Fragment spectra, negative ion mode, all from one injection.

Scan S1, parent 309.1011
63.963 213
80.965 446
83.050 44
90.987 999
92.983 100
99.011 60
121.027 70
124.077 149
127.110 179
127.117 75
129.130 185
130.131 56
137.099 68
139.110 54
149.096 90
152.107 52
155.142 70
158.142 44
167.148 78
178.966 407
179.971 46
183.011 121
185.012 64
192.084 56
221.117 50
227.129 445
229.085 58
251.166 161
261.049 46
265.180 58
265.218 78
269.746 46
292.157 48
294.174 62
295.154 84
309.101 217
Formula candidates: C12H21O7S- (score 0.37, explains 52%). It comes off at 6.6 min. Collision energy 15.

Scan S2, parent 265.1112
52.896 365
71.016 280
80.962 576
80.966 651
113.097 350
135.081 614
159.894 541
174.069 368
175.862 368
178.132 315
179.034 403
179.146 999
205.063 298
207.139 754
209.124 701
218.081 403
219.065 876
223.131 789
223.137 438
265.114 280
The ion is C11H21O5S-. A better scan would help confirm this. Some main peaks are unassigned, so the spectrum may be mixed. It comes off at 7.0 min. Collision energy 15.

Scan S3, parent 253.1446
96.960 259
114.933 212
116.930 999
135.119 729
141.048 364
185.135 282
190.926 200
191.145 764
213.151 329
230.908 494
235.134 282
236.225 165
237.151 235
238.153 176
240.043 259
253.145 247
Best ion formula, uncertain: C14H21O4-. A better scan would help confirm this. Some main peaks are unassigned, so the spectrum may be mixed. It comes off at 7.2 min. Collision energy 15.

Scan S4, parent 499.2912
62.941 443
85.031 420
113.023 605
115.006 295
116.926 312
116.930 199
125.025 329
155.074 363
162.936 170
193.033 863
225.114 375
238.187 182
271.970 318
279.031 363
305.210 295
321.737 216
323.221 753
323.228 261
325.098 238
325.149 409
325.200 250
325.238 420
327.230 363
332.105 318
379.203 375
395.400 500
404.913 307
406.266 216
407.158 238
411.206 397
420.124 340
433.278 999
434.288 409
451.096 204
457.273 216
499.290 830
Best ion formula, uncertain: C26H43O9-. This ion alone may not settle the call. It comes off at 7.4 min. Collision energy 15.

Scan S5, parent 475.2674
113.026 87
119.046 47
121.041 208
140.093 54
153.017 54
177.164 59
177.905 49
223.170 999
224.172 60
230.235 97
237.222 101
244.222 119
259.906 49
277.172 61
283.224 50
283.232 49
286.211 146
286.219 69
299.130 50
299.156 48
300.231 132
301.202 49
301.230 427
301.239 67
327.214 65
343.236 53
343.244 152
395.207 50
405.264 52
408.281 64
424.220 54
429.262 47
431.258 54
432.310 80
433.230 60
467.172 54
Best ion formula, uncertain: C25H40NaO7-. This ion alone may not settle the call. Estimated probability 0.53. It comes off at 7.5 min. Collision energy 15.
Peaks:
429.262 = C24H38NaO5- (CH2O2 lost)
327.214 = C16H32NaO5-
301.239 = C17H33O4-
283.224 = C15H32NaO3-
223.170 = C14H23O2-
153.017 = C5H6NaO4-
113.026 = C5H5O3-

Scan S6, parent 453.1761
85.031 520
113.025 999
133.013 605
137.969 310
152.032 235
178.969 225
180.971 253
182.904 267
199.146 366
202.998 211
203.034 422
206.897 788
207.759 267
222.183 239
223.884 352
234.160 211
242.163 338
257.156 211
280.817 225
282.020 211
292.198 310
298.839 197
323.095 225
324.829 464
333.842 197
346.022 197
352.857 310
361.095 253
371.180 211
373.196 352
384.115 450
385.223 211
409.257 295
Best ion formula, uncertain: C22H29O10-. Some main peaks are unassigned, so the spectrum may be mixed. It comes off at 7.6 min. Collision energy 15.

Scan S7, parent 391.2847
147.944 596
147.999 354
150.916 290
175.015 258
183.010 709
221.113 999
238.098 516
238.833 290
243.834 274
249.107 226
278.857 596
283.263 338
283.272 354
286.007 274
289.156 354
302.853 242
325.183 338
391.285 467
The ion is C24H39O4-. A better scan would help confirm this. Some main peaks are unassigned, so the spectrum may be mixed. It comes off at 8.2 min. Collision energy 15.

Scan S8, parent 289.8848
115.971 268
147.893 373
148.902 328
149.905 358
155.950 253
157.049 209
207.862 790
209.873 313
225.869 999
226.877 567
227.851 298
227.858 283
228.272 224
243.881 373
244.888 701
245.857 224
Losses from the precursor: CH2O2 to 243.881, CH2O2 + H2O to 225.869. It comes off at 14.2 min. Collision energy 15.

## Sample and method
Instrument: Waters SYNAPT G2-S
